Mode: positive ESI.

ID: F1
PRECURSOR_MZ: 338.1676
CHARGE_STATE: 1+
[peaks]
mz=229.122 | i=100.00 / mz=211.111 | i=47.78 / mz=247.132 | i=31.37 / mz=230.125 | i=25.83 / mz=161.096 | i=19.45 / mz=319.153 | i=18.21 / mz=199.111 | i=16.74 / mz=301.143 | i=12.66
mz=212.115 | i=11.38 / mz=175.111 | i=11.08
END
Formula: undetermined. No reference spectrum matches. Elutes at 228 s.

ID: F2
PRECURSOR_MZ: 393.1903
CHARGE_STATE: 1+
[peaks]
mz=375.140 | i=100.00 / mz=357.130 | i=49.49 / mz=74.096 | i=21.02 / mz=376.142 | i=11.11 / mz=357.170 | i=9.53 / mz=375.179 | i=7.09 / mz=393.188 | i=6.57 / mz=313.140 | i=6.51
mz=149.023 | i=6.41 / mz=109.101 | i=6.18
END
Tentative composition C21H29O7+. A better scan would help confirm this. Much of the strong signal is not assigned to this ion. Elutes at 227 s.

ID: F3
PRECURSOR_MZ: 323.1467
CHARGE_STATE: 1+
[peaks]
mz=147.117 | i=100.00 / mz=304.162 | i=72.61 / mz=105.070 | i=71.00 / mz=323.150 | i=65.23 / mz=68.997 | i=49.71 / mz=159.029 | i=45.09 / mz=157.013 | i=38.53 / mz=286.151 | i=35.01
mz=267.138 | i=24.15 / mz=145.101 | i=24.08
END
Tentative composition C17H23O6+. This spectrum alone may not be enough to confirm it. Confidence 0.76. Elutes at 227 s.

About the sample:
Sample origin: Alternaria
Mass spectrometer: Q Exactive
Preparation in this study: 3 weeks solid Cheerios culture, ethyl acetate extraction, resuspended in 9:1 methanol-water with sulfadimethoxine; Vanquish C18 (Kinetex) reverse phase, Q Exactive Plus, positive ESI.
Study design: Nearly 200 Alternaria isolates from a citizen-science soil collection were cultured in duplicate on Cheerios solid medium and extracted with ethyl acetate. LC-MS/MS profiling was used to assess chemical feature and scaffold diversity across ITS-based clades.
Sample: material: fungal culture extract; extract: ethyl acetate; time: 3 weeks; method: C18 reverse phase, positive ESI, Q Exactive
Title: Chemical and Genetic Fungal Diversity
